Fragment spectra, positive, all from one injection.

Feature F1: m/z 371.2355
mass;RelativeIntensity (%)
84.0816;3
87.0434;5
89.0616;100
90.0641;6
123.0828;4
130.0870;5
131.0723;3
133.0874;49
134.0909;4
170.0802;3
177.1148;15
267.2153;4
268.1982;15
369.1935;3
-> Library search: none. No formula scored well. Low-mass fragments fit 130.0870 C6H12NO2+, 87.0434 C4H7O2+. tR 3.4 min.

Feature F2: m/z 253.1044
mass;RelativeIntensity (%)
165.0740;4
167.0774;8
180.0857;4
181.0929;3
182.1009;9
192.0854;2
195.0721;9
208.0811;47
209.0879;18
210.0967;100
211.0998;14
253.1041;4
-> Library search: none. No formula scored well. Neutral losses: HNCO to 210.0967, CH3NO to 208.0811. tR 3.5 min.

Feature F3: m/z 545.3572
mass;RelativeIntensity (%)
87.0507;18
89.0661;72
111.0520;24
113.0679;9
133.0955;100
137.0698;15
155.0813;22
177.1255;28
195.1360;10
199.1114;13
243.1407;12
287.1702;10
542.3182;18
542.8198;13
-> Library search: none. No formula scored well. Low-mass fragments fit 133.0955 C5H13N2O2+. tR 4.1 min.

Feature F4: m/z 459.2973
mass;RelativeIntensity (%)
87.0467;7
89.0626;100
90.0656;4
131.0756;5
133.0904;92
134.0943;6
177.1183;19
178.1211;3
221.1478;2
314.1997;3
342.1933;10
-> Tentative composition C25H39N4O4+. Another ion of the same compound would help confirm this. Some main peaks are unassigned, so the spectrum may be mixed. tR 3.7 min.

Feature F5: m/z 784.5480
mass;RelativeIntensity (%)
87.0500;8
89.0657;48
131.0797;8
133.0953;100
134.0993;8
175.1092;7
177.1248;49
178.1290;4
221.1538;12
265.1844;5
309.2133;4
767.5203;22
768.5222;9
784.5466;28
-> Tentative composition C43H79NO9P+. tR 4.1 min.

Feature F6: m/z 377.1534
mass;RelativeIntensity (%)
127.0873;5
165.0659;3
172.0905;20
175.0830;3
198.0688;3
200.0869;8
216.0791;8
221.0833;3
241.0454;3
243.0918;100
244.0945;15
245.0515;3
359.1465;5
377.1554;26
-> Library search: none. Tentative formulas, best first: C19H25N2O4S+ (92% of fragment height). If right, neutral C19H24N2O4S, [M+H]+. Assuming C19H25N2O4S+: fragments: 216.0791 C16H10N+, 127.0873 C6H11N2O+. tR 3.4 min.

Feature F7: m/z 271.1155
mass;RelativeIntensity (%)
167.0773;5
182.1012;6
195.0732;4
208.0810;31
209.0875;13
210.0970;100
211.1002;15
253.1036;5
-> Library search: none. No formula scored well. tR 3.5 min.

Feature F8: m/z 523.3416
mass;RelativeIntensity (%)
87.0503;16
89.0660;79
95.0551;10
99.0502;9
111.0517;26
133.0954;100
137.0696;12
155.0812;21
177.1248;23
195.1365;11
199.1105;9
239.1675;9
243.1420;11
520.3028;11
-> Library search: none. No formula scored well. Low-mass fragments fit 133.0954 C5H13N2O2+. tR 4.1 min.

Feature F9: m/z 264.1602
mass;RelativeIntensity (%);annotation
81.0688;7;C6H9+ (C9H13NO3 lost)
107.0482;5;C7H7O+ (C8H15NO2 lost)
107.0833;5;C8H11+ (C7H11NO3 lost)
118.0657;5;C8H8N+ (C7H14O3 lost)
119.0727;7;
120.0809;36;C8H10N+ (C7H12O3 lost)
121.1013;7;C9H13+ (C6H9NO3 lost)
123.0791;12;
163.0962;8;
164.1067;5;C10H14NO+ (C5H8O2 lost)
197.0370;5;
198.0536;5;
220.1327;26;C13H18NO2+ (C2H4O lost)
264.1594;100;precursor
-> Ion C15H22NO3+, likely [M+H]+ of C15H21NO3; structure open. (p = 0.70). tR 1.6 min.

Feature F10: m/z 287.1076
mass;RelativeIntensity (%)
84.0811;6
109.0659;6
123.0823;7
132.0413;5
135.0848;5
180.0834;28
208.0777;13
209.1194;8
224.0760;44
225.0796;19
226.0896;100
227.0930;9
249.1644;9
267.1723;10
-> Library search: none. No formula scored well. Low-mass fragments fit 109.0659 C7H9O+, 84.0811 C5H10N+. tR 3.3 min.

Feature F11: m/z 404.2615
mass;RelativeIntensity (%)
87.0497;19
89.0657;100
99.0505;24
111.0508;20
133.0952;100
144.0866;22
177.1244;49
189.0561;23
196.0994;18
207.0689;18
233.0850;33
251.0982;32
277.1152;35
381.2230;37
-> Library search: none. No formula scored well. Low-mass fragments fit 133.0952 C5H13N2O2+. tR 4.1 min.

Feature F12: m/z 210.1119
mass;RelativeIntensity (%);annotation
91.0528;17;C7H7+ (C4H9NO3 lost)
103.0546;20;C8H7+ (C3H9NO3 lost)
105.0334;13;C7H5O+ (C4H11NO2 lost)
105.0697;16;C8H9+ (C3H7NO3 lost)
117.0687;11;C9H9+ (C2H7NO3 lost)
118.0646;10;C8H8N+ (C3H8O3 lost)
120.0808;24;C8H10N+ (C3H6O3 lost)
125.0695;12;
129.0685;21;C10H9+ (CH7NO3 lost)
130.0642;10;C9H8N+ (C2H8O3 lost)
131.0705;19;C6H11O3+ (C5H5N lost)
144.0819;14;
146.0954;10;C10H12N+ (CH2O2 + H2O lost)
164.1075;100;C10H14NO+ (CH2O2 lost)
-> [M+H]+ of C11H15NO3; best candidate, uncertain: 2-(2-hydroxyethylamino)-3-phenylpropanoic acid, O=C(O)C(Cc1ccccc1)NCCO. Likely class: Carboxylic acids and derivatives. (p = 0.70). tR 0.6 min.
Ranked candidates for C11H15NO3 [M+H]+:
- 2-(2-hydroxyethylamino)-3-phenylpropanoic acid, O=C(O)C(Cc1ccccc1)NCCO: 70%
- something else: 30%

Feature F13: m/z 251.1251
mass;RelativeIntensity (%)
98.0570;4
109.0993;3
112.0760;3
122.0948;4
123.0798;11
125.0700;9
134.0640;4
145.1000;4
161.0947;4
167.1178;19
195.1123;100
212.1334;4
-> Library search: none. No formula scored well. tR 0.8 min.

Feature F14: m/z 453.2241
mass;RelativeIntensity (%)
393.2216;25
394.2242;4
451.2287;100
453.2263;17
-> Tentative composition C19H37N2O8S+. This scan alone may not settle the call. Some main peaks are unassigned, so the spectrum may be mixed. tR 3.6 min.

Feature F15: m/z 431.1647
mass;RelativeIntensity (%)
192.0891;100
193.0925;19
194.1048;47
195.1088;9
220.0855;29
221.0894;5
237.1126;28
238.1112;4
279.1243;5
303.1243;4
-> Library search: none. Tentative formulas, best first: C22H27N2O5S+ (98% of fragment height). tR 3.8 min.

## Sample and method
Source: Homo sapiens
MS platform: maXis
Preparation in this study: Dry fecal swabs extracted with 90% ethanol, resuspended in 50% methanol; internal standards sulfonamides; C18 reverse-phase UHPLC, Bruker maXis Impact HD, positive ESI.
Material: feces (swab extract)
Method: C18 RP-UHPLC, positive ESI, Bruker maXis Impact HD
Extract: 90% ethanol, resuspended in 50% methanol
Project: feeding study
Keywords: human, fecal, swab wash test
